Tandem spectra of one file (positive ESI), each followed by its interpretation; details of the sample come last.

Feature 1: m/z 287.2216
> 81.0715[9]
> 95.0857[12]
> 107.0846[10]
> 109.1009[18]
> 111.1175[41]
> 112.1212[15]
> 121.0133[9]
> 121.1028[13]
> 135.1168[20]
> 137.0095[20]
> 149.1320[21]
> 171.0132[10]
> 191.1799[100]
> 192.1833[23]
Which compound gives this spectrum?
Likely formula C16H30O4 ([M+H]+, ion C16H31O4+). Elutes at 7.7 min.
Annotated peaks: 95.0857 = C7H11+ | 107.0846 = C8H11+ | 109.1009 = C8H13+ | 111.1175 = C8H15+ | 135.1168 = C10H15+ | 149.1320 = C11H17+ | 191.1799 = C14H23+

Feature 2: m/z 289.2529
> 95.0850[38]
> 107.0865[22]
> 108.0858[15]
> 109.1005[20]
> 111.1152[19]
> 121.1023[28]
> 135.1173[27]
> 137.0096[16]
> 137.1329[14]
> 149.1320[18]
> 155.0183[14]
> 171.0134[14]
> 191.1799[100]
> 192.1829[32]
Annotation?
Ion formula probably C20H33O+. Elutes at 7.7 min.
Annotated peaks: 95.0850 = C7H11+ | 107.0865 = C8H11+ | 109.1005 = C8H13+ | 135.1173 = C10H15+ | 137.1329 = C10H17+ | 149.1320 = C11H17+ | 191.1799 = C14H23+
Structure candidates, most likely first: C=C1CCC2C(C)(C)CCCC2(C)C1CC=C(CO)CCO as [M+H-H2O]+ 0.14 | C=C1CCCC2C1(C)CCC(C)C2(C)CC=C(CO)CCO as [M+H-H2O]+ 0.13 | C=CCCC(=O)CC1C(=C)CCC2C(C)(C)CCCC12C as [M+H]+ 0.05 | CC(=CCO)C(O)CC1(C)C(C)CCC2(C)C(C)=CCCC21 as [M+H-H2O]+ 0.04 | something else 0.64

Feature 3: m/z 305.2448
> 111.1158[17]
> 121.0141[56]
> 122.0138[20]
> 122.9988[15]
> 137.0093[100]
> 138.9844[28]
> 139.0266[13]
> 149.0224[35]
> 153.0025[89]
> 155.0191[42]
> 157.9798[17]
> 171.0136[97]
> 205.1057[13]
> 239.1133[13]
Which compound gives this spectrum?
No annotation. Elutes at 7.8 min.

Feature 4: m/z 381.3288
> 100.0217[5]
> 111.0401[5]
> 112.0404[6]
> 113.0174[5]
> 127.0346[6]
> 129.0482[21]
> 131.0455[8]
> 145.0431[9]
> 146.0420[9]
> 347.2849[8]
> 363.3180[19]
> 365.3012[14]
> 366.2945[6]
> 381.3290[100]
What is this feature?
Mass differences fit H2O to 363.3180. Elutes at 7.9 min.

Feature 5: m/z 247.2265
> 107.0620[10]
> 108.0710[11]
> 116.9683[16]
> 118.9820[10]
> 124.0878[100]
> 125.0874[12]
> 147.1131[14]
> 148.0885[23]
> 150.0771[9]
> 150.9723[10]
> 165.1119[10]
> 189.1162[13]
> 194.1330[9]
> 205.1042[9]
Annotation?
Unassigned. Elutes at 8.0 min.

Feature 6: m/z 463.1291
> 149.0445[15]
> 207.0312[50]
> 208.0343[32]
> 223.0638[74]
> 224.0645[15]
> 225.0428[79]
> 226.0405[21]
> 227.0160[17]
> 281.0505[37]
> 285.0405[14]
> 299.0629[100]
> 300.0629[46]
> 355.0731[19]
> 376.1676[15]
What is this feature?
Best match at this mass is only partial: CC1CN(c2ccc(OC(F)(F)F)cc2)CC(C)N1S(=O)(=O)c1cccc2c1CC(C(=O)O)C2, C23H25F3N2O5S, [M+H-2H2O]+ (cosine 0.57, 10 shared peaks). Elutes at 8.0 min.

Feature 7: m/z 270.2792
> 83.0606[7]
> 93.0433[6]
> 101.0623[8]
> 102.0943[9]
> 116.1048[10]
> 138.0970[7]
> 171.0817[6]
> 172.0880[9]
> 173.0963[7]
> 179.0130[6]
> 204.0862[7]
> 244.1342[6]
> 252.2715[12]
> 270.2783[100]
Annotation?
Ion formula probably C17H36NO+. Elutes at 8.3 min.

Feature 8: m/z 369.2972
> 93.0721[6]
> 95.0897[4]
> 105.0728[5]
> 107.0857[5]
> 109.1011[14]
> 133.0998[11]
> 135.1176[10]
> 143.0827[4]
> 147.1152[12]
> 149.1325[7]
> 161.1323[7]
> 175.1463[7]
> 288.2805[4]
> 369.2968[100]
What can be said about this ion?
Small ions: 161.1323 C12H17+, 149.1325 C11H17+, 135.1176 C10H15+, 109.1011 C8H13+, 107.0857 C8H11+. Elutes at 8.4 min.

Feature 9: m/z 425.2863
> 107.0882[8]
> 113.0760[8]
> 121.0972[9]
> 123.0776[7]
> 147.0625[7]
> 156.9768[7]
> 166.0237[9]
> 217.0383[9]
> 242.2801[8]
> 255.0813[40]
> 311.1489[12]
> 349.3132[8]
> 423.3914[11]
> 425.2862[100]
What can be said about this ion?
Small ions: 121.0972 C4H13N2O2+. Elutes at 8.4 min.

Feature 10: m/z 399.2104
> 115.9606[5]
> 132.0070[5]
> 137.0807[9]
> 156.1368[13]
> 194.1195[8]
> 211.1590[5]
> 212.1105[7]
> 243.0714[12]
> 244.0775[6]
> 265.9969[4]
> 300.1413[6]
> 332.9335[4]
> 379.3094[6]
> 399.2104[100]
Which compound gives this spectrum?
Unassigned. Elutes at 8.6 min.

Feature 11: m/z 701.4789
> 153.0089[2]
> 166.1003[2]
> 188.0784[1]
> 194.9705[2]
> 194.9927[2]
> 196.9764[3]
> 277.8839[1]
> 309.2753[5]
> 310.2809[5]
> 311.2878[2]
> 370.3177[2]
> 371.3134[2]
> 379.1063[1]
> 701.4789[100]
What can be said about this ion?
Ion formula probably C36H70NaO11+. Another ion of the same compound would help confirm this. Elutes at 8.7 min.

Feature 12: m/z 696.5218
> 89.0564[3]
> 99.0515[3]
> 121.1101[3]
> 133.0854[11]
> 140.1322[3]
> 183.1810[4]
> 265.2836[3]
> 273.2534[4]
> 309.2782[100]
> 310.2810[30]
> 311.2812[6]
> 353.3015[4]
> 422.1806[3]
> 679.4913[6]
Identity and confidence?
Ion formula probably C36H74NO11+. A better scan would help confirm this. Elutes at 8.7 min.
Annotated peaks: 133.0854 = C6H13O3+ | 309.2782 = C20H37O2+
Structure candidates for C36H70O11 [M+NH4]+, most likely first: CCCCCCCCC=CCCCCCCCC(=O)OCCOCCOCCOCCOCCOCCOCCOCCOCCO 0.25 | something else 0.75

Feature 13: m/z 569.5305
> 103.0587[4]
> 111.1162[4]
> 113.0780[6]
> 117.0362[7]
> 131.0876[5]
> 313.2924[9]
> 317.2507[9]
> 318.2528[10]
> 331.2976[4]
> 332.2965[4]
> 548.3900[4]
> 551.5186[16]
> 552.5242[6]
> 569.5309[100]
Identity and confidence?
Mass differences fit H2O to 551.5186. Small ions: 111.1162 C8H15+. Elutes at 8.7 min.

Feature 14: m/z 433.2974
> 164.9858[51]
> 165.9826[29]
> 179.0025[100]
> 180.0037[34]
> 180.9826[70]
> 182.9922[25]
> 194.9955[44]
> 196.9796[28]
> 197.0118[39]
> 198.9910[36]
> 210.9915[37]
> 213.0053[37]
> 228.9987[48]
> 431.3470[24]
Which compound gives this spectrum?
No confident match or formula. Elutes at 9.4 min.

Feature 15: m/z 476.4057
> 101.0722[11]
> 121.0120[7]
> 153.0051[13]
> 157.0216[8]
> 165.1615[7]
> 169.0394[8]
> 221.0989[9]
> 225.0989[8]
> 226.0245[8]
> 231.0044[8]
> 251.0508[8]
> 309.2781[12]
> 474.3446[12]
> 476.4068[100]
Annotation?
Ion formula C28H55NNaO3+; adduct and structure open. Another ion of the same compound would help confirm this. Elutes at 9.6 min.

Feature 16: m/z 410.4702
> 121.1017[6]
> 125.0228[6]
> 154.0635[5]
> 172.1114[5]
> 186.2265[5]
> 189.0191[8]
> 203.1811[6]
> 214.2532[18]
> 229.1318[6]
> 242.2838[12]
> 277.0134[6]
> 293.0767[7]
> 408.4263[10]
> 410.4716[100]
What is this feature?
Small ions: 172.1114 C12H14N+, 121.1017 C9H13+. Elutes at 9.7 min.

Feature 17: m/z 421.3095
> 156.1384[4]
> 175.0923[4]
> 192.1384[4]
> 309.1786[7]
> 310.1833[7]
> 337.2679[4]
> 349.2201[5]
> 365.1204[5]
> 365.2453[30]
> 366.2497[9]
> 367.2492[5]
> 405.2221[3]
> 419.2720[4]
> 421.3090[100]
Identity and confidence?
Small ions: 156.1384 C9H18NO+. Elutes at 10.4 min.

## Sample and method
Sample origin: Rattus norvegicus
MS platform: maXis
Run details: blank injection
Run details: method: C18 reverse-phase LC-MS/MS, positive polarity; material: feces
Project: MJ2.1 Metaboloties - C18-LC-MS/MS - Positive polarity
